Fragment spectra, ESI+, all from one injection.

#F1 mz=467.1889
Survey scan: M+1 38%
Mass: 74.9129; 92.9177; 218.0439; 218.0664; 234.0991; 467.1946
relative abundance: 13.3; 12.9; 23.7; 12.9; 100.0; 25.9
Possibly a dimer of the ion at 234.0991. It comes off at 0.6 min. CE 30.

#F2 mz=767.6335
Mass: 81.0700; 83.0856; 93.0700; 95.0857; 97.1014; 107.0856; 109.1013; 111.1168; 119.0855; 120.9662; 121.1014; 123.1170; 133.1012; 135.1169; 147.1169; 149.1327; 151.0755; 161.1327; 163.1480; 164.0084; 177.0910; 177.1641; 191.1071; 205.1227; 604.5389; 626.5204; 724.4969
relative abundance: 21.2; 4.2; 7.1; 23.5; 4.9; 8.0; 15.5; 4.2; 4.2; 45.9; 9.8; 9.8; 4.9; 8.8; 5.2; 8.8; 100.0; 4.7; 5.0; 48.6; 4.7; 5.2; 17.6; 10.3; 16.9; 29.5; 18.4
Ion formula probably C53H83O3+. The spectrum may be mixed. It comes off at 5.8 min. CE 30.
Annotated peaks: m/z 81.0700 C6H9+; m/z 83.0856 C6H11+; m/z 93.0700 C7H9+; m/z 95.0857 C7H11+; m/z 97.1014 C7H13+; m/z 107.0856 C8H11+; m/z 109.1013 C8H13+; m/z 111.1168 C8H15+; m/z 119.0855 C9H11+; m/z 123.1170 C9H15+; m/z 133.1012 C10H13+; m/z 135.1169 C10H15+; m/z 147.1169 C11H15+; m/z 149.1327 C11H17+; m/z 151.0755 C9H11O2+; m/z 161.1327 C12H17+; m/z 163.1480 C12H19+; m/z 177.0910 C11H13O2+; m/z 177.1641 C13H21+; m/z 191.1071 C12H15O2+; m/z 205.1227 C13H17O2+

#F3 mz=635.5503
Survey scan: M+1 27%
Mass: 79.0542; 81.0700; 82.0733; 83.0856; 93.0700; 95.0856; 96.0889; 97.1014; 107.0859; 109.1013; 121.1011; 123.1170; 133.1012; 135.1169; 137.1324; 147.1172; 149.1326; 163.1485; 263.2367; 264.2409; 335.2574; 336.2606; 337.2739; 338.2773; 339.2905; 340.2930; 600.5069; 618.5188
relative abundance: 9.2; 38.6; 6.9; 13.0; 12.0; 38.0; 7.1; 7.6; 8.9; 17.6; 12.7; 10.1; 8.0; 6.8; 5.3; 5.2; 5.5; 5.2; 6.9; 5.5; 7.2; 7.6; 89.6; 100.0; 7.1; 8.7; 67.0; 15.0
Fragments with one fitting formula: 163.1485 C12H19+, 149.1326 C11H17+, 147.1172 C11H15+, 137.1324 C10H17+, 135.1169 C10H15+, 133.1012 C10H13+, 123.1170 C9H15+, 109.1013 C8H13+, 107.0859 C8H11+, 97.1014 C7H13+, 95.0856 C7H11+, 93.0700 C7H9+, 83.0856 C6H11+, 81.0700 C6H9+, 79.0542 C6H7+. It comes off at 5.9 min. CE 30.

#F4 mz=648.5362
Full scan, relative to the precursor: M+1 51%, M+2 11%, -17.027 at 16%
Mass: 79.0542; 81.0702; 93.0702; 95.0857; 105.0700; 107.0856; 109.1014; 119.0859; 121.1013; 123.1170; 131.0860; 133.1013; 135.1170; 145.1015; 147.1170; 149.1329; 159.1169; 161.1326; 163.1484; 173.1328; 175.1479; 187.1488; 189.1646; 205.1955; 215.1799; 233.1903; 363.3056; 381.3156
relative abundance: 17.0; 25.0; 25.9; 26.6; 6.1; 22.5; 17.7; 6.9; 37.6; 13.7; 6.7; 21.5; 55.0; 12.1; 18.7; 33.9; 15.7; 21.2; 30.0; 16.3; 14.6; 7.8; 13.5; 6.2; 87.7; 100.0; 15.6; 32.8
Tentative formulas, best first: C43H70NO3+ 0.84. Under C43H70NO3+: fragment formulas: 381.3156 C27H41O+, 363.3056 C27H39+, 233.1903 C16H25O+, 215.1799 C16H23+, 205.1955 C15H25+, 189.1646 C14H21+, 187.1488 C14H19+, 175.1479 C13H19+, 173.1328 C13H17+, 163.1484 C12H19+, 161.1326 C12H17+, 159.1169 C12H15+, 149.1329 C11H17+, 147.1170 C11H15+, 145.1015 C11H13+, 135.1170 C10H15+, 133.1013 C10H13+, 131.0860 C10H11+, 123.1170 C9H15+, 119.0859 C9H11+, 109.1014 C8H13+, 107.0856 C8H11+, 105.0700 C8H9+, 95.0857 C7H11+, 93.0702 C7H9+, 81.0702 C6H9+, 79.0542 C6H7+. It comes off at 7.0 min. CE 30.

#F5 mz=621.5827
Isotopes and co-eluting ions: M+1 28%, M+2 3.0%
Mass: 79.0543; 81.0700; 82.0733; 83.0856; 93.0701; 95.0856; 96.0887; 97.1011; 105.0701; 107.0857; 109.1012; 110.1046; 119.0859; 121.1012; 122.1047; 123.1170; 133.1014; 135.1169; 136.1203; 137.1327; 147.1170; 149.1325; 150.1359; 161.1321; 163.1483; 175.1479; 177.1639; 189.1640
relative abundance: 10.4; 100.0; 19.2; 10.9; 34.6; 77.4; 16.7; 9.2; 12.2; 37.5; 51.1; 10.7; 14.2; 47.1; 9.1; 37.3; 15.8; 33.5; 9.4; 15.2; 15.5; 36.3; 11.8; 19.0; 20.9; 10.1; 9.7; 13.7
Ion formula probably C43H74NO+. What was isolated is the M+1 isotope of that ion. It comes off at 7.6 min. CE 30.

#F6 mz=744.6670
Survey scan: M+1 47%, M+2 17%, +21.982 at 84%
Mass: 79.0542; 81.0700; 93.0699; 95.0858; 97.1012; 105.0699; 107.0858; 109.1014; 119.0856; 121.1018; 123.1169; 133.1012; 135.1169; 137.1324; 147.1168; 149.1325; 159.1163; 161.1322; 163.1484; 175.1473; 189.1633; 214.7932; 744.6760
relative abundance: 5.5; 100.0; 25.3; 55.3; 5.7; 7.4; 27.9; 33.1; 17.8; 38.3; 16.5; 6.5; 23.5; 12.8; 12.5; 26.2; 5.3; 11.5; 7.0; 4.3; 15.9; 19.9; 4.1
Ion formula probably C51H86NO2+. It comes off at 9.0 min. CE 30.
Annotated peaks: m/z 79.0542 C6H7+; m/z 81.0700 C6H9+; m/z 93.0699 C7H9+; m/z 95.0858 C7H11+; m/z 97.1012 C7H13+; m/z 105.0699 C8H9+; m/z 107.0858 C8H11+; m/z 109.1014 C8H13+; m/z 119.0856 C9H11+; m/z 123.1169 C9H15+; m/z 133.1012 C10H13+; m/z 135.1169 C10H15+; m/z 137.1324 C10H17+; m/z 147.1168 C11H15+; m/z 149.1325 C11H17+; m/z 159.1163 C12H15+; m/z 161.1322 C12H17+; m/z 163.1484 C12H19+; m/z 189.1633 C14H21+

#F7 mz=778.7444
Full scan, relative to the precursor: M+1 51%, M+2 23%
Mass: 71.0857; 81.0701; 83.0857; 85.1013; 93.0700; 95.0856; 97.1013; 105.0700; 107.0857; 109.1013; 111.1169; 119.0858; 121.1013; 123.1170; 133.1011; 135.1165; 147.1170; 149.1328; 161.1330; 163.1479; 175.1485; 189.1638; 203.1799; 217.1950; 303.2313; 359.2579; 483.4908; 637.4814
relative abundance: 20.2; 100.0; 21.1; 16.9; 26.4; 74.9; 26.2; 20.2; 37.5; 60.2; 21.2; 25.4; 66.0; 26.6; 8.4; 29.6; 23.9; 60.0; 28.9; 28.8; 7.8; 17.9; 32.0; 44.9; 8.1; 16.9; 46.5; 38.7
Fragments with one fitting formula: 163.1479 C12H19+, 161.1330 C12H17+, 149.1328 C11H17+, 147.1170 C11H15+, 135.1165 C10H15+, 133.1011 C10H13+, 123.1170 C9H15+, 119.0858 C9H11+, 111.1169 C8H15+, 109.1013 C8H13+, 107.0857 C8H11+, 105.0700 C8H9+, 97.1013 C7H13+, 95.0856 C7H11+, 93.0700 C7H9+, 85.1013 C6H13+, 83.0857 C6H11+, 81.0701 C6H9+, 71.0857 C5H11+. It comes off at 10.7 min. CE 30.

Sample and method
Organism: Arabidopsis thaliana
Acquired on: Thermo Q Exactive HF hybrid Orbitrap
Method: lipidomics, CSH C18, positive mode
Material: plant tissue
Data set: Arabidopsis Nit1 knockout metabolomics
Repository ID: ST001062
